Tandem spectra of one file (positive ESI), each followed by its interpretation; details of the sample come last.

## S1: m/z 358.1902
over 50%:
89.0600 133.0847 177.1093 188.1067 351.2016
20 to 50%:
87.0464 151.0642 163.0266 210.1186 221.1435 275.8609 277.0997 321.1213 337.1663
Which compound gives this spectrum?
Fragments with one fitting formula: 89.0600 C4H9O2+. Often a marker: 89.0600 (polyethylene glycol unit); isomers are possible. Formula: undetermined. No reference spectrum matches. Elutes at 3.1 min.

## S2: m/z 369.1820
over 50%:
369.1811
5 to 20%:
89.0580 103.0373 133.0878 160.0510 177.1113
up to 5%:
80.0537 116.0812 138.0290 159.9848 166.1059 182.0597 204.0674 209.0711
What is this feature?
Best ion formula, uncertain: C21H25N2O4+. A better scan would help confirm this. Elutes at 3.1 min.

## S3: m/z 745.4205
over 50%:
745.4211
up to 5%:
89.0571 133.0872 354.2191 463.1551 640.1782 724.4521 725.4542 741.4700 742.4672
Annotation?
Best ion formula, uncertain: C32H66NaO17+. A better scan would help confirm this. Elutes at 3.1 min.

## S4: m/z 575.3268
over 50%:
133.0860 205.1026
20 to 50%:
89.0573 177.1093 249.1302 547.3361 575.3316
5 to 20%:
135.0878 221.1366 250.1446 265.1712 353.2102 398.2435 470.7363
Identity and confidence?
Fragments with one fitting formula: 133.0860 C6H13O3+. Often a marker: 133.0860 (polyethylene glycol unit); isomers are possible. Formula: undetermined. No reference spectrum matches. Elutes at 3.2 min.

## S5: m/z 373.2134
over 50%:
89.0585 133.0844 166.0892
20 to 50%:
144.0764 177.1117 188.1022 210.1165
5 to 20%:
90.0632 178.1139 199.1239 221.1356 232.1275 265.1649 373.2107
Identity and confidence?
Probably not a sample metabolite as such: magnesium adduct ion, MgC11H33N4O8+. Elutes at 3.2 min.

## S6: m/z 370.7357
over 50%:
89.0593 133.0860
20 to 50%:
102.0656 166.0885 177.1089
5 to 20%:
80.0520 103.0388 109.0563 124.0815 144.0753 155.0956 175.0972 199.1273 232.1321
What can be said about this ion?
Fragments with one fitting formula: 133.0860 C6H13O3+, 103.0388 C4H7O3+, 102.0656 C3H8N3O+, 89.0593 C4H9O2+. Often a marker: 133.0860 (polyethylene glycol unit), 89.0593 (polyethylene glycol unit); isomers are possible. Formula: undetermined. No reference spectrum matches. Elutes at 3.2 min.

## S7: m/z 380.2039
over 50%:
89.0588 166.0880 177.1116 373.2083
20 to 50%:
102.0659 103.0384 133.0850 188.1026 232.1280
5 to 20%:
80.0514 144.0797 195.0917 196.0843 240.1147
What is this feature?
Fragments with one fitting formula: 144.0797 C10H10N+, 103.0384 C4H7O3+, 89.0588 C4H9O2+. Often a marker: 89.0588 (polyethylene glycol unit); isomers are possible. Formula: undetermined. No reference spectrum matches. Elutes at 3.2 min.

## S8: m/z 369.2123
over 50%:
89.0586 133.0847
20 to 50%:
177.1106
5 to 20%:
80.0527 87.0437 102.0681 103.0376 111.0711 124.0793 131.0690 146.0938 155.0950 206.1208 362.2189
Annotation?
Probably not a sample metabolite as such: magnesium adduct ion, MgC15H36NO5Cl+. Elutes at 3.2 min.

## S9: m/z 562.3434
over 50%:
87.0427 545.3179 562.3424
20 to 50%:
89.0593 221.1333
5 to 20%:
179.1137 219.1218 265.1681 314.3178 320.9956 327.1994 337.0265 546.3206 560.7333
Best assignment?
Losses from the precursor: NH3 to 545.3179. C24H52NO13+; most likely C24H48O13 as [M+NH4]+. No structure assigned. A better scan would help confirm this. Elutes at 3.2 min.
Ranked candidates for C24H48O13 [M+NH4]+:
CC(=O)OCCOCCOCCOCCOCCOCCOCCOCCOCCOCCOCCO (in silico) 19%
none of these 81%

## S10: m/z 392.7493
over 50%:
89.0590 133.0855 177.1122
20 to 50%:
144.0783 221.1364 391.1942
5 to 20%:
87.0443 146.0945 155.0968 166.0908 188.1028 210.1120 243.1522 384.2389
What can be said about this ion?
Fragments with one fitting formula: 89.0590 C4H9O2+, 87.0443 C4H7O2+. Often a marker: 89.0590 (polyethylene glycol unit); isomers are possible. Formula: undetermined. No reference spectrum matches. Elutes at 3.2 min.

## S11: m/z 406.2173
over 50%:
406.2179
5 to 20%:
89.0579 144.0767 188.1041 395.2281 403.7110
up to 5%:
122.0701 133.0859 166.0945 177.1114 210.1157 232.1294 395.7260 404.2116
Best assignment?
Probably not a sample metabolite as such: magnesium adduct ion, MgC16H35N4O4Cl+. Elutes at 3.2 min.

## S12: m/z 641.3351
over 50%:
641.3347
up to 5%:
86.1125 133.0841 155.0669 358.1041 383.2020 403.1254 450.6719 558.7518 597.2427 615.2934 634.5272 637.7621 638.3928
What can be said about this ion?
Best ion formula, uncertain: C27H54NaO15+. This ion alone may not settle the call. Elutes at 3.2 min.

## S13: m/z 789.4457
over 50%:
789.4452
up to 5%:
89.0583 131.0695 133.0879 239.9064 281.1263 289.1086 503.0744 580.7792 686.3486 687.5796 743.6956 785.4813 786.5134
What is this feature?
Best ion formula, uncertain: C34H70NaO18+. This ion alone may not settle the call. Elutes at 3.2 min.

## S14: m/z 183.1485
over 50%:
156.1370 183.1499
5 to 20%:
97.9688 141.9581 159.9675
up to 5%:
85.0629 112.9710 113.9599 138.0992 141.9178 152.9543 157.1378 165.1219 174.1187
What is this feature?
Losses from the precursor: HCN to 156.1370. C10H19N2O+; most likely C10H18N2O as [M+H]+. No structure assigned. A better scan would help confirm this. Elutes at 3.2 min.

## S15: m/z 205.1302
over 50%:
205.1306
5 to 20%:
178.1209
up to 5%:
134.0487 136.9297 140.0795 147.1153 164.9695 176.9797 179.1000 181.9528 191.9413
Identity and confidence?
Composition C10H18N2NaO+; not identified further. A better scan would help confirm this. Elutes at 3.2 min.

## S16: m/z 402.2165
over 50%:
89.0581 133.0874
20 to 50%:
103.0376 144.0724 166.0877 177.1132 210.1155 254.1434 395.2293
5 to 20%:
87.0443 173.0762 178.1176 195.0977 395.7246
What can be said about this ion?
Probably not a sample metabolite as such: magnesium adduct ion, MgC12H34N4O9+. Elutes at 3.3 min.

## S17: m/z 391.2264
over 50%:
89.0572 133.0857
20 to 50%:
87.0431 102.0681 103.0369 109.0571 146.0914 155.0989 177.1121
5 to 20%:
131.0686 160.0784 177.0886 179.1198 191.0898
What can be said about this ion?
Fragments with one fitting formula: 146.0914 C5H12N3O2+, 87.0431 C4H7O2+. Formula: undetermined. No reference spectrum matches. Elutes at 3.3 min.

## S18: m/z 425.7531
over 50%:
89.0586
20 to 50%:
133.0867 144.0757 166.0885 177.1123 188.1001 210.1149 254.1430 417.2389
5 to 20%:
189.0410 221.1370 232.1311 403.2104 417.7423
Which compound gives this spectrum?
Fragments with one fitting formula: 144.0757 C5H10N3O2+, 133.0867 C6H13O3+, 89.0586 C4H9O2+. Often a marker: 133.0867 (polyethylene glycol unit), 89.0586 (polyethylene glycol unit); isomers are possible. Formula: undetermined. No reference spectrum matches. Elutes at 3.3 min.

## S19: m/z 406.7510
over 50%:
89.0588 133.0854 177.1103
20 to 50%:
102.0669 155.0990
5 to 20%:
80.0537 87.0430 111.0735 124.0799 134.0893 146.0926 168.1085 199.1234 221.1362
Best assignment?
Fragments with one fitting formula: 89.0588 C4H9O2+, 87.0430 C4H7O2+. Often a marker: 89.0588 (polyethylene glycol unit); isomers are possible. Formula: undetermined. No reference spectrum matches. Elutes at 3.3 min.

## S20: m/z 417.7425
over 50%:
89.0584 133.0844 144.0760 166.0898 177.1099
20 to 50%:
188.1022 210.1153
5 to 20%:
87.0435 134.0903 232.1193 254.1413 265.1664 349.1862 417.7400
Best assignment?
Fragments with one fitting formula: 144.0760 C5H10N3O2+, 87.0435 C4H7O2+. Formula: undetermined. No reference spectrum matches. Elutes at 3.3 min.

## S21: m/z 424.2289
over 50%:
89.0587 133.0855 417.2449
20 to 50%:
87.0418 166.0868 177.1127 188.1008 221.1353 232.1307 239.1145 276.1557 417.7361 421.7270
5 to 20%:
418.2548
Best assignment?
Fragments with one fitting formula: 166.0868 C9H12NO2+, 89.0587 C4H9O2+. Often a marker: 89.0587 (polyethylene glycol unit); isomers are possible. Formula: undetermined. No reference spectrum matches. Elutes at 3.3 min.

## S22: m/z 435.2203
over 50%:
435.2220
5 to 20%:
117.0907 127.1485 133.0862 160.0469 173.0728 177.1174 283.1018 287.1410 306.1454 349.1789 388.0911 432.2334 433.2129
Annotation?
Best ion formula, uncertain: C18H36NaO10+. This ion alone may not settle the call. Elutes at 3.3 min.

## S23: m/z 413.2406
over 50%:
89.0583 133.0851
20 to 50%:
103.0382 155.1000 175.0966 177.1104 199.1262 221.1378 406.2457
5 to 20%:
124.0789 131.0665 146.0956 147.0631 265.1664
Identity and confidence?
Probably not a sample metabolite as such: magnesium adduct ion, MgC15H39N3O6S+. Elutes at 3.3 min.

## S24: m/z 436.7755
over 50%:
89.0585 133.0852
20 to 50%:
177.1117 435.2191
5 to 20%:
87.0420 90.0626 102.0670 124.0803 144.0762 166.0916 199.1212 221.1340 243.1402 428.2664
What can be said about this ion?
Fragments with one fitting formula: 144.0762 C5H10N3O2+, 89.0585 C4H9O2+. Often a marker: 89.0585 (polyethylene glycol unit); isomers are possible. Formula: undetermined. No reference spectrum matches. Elutes at 3.3 min.

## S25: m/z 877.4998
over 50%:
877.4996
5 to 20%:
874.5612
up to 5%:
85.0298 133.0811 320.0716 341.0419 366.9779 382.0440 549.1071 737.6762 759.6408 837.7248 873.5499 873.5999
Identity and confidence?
Best ion formula, uncertain: C38H78NaO20+. This ion alone may not settle the call. Elutes at 3.3 min.

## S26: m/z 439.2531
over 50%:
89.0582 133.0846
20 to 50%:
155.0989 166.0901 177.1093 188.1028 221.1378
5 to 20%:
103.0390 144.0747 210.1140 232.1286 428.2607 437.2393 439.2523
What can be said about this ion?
Best ion formula, uncertain: C20H39O10+. This ion alone may not settle the call. Elutes at 3.3 min.

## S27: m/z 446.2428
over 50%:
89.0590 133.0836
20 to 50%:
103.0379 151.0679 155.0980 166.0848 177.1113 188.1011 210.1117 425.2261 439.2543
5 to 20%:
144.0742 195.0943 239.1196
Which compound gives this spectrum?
Probably not a sample metabolite as such: magnesium adduct ion, MgC14H38N4O10+. Elutes at 3.3 min.

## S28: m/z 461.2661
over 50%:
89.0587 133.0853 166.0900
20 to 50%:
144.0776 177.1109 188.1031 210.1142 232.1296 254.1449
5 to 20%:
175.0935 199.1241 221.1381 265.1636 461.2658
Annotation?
Fragments with one fitting formula: 89.0587 C4H9O2+. Often a marker: 89.0587 (polyethylene glycol unit); isomers are possible. Formula: undetermined. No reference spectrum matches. Elutes at 3.3 min.

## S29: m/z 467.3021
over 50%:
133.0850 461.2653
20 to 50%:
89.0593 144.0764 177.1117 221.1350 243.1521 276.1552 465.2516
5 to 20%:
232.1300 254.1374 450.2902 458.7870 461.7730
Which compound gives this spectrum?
Best ion formula, uncertain: C26H43O7+. A better scan would help confirm this. Some main peaks are unassigned, so the spectrum may be mixed. Elutes at 3.4 min.

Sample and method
Species: Homo sapiens
Acquired on: maXis impact HD
Method: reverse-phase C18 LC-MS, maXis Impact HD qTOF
Material: stool (fecal swab)
Extract: 90% ethanol-water
Dataset: American Gut Phase 1 - Metabolomics
Tags: human, stool, fecal, metabolome
Repository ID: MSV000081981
